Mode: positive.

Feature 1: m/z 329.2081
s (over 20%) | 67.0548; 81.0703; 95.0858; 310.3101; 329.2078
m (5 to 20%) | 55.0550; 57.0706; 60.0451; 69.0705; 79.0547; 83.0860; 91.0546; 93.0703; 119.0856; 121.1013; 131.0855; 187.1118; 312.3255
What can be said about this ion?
Ion formula C19H30NaO3+; adduct and structure open. Another ion of the same compound would help confirm this. (p = 0.98). Eluted at 3.2 min.
Peaks: 329.2078 = C19H30NaO3+ (precursor); 187.1118 = C13H15O+; 131.0855 = C10H11+; 121.1013 = C9H13+; 119.0856 = C9H11+; 95.0858 = C7H11+; 93.0703 = C7H9+; 91.0546 = C7H7+; 83.0860 = C6H11+; 81.0703 = C6H9+; 79.0547 = C6H7+; 69.0705 = C5H9+; 67.0548 = C5H7+; 57.0706 = C4H9+; 55.0550 = C4H7+

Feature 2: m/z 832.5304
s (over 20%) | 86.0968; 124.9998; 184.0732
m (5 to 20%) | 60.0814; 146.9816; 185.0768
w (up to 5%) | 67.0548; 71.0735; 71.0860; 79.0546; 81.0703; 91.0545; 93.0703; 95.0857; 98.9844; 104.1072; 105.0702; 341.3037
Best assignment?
Low-mass fragments fit 86.0968 C5H12N+, 60.0814 C3H10N+. Formula: undetermined. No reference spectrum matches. Eluted at 3.4 min.

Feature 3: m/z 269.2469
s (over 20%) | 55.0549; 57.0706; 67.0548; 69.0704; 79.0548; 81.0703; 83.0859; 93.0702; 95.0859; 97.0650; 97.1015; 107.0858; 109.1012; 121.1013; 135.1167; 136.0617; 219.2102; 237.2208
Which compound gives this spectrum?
Ion formula C17H33O2+; adduct and structure open. Class: Fatty Acyls. (p = 1.00). Eluted at 3.5 min.
Peaks: 237.2208 = C16H29O+ (CH4O lost); 219.2102 = C16H27+ (CH6O2 lost); 135.1167 = C10H15+; 121.1013 = C9H13+; 109.1012 = C8H13+; 107.0858 = C8H11+; 97.1015 = C7H13+; 97.0650 = C6H9O+; 95.0859 = C7H11+; 93.0702 = C7H9+; 83.0859 = C6H11+; 81.0703 = C6H9+; 79.0548 = C6H7+; 69.0704 = C5H9+; 67.0548 = C5H7+; 57.0706 = C4H9+; 55.0549 = C4H7+
Candidates for C17H34O3 [M+H-H2O]+, with the chance of each: methyl 7-hydroxyhexadecanoate, CCCCCCCCCC(O)CCCCCC(=O)OC 0.07; methyl 10-hydroxyhexadecanoate, CCCCCCC(O)CCCCCCCCC(=O)OC 0.07; methyl 8-hydroxyhexadecanoate, CCCCCCCCC(O)CCCCCCC(=O)OC 0.06; methyl 6-hydroxyhexadecanoate, CCCCCCCCCCC(O)CCCCC(=O)OC 0.05; methyl 9-hydroxyhexadecanoate, CCCCCCCC(O)CCCCCCCC(=O)OC 0.03; something else 0.72

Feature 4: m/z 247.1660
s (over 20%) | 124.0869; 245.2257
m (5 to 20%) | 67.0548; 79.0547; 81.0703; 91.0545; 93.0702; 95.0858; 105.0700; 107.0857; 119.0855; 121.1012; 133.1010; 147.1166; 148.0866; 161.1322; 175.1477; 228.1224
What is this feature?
Ion formula probably C12H19N6+. (p = 0.66). Eluted at 3.5 min.
Peaks: 148.0866 = C8H10N3+ (C4H9N3 lost); 124.0869 = C6H10N3+; 107.0857 = C8H11+; 105.0700 = C8H9+; 95.0858 = C7H11+; 93.0702 = C7H9+; 91.0545 = C7H7+; 81.0703 = C6H9+; 79.0547 = C6H7+; 67.0548 = C5H7+

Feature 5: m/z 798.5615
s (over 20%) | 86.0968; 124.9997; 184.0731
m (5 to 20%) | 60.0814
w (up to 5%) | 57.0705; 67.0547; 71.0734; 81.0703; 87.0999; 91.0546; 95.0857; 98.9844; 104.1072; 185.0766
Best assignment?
Low-mass fragments fit 86.0968 C5H12N+, 60.0814 C3H10N+. Formula: undetermined. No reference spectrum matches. Eluted at 3.6 min.

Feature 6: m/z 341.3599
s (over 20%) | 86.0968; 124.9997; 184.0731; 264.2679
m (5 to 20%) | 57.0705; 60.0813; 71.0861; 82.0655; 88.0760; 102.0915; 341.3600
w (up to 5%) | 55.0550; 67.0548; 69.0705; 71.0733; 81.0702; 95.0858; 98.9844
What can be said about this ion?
Low-mass fragments fit 102.0915 C5H12NO+, 88.0760 C4H10NO+, 86.0968 C5H12N+, 82.0655 C5H8N+, 71.0861 C5H11+, 60.0813 C3H10N+, 57.0705 C4H9+. Formula: undetermined. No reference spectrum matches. Eluted at 3.7 min.

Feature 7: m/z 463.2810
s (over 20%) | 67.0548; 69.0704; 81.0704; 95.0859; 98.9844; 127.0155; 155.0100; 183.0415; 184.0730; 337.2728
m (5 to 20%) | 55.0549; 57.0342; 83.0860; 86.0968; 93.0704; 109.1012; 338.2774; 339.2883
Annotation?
Low-mass fragments fit 109.1012 C8H13+, 95.0859 C7H11+, 93.0704 C7H9+, 86.0968 C5H12N+, 83.0860 C6H11+, 81.0704 C6H9+, 69.0704 C5H9+, 67.0548 C5H7+, 57.0342 C3H5O+, 55.0549 C4H7+. Formula: undetermined. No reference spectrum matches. Eluted at 3.8 min.

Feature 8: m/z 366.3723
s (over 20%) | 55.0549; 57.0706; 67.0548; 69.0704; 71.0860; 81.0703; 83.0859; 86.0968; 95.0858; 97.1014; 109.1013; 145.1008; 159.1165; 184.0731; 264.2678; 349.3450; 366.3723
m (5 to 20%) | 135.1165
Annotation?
Low-mass fragments fit 159.1165 C12H15+, 145.1008 C11H13+, 135.1165 C10H15+, 109.1013 C8H13+, 97.1014 C7H13+, 95.0858 C7H11+, 86.0968 C5H12N+, 83.0859 C6H11+, 81.0703 C6H9+, 71.0860 C5H11+, 69.0704 C5H9+, 67.0548 C5H7+, 57.0706 C4H9+, 55.0549 C4H7+. Formula: undetermined. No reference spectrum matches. Eluted at 3.8 min.

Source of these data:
Sample origin: Mus musculus
Mass spectrometer: Q Exactive Plus
Study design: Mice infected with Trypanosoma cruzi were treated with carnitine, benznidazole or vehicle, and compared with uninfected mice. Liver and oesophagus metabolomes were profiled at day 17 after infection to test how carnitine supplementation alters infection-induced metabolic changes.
This injection: strain: C3H/HeJ; method: C8 column, positive mode, Q Exactive Plus; time: 17 days after infection; health: acute Chagas disease; material: oesophagus; treatment: infected, benznidazole
Study: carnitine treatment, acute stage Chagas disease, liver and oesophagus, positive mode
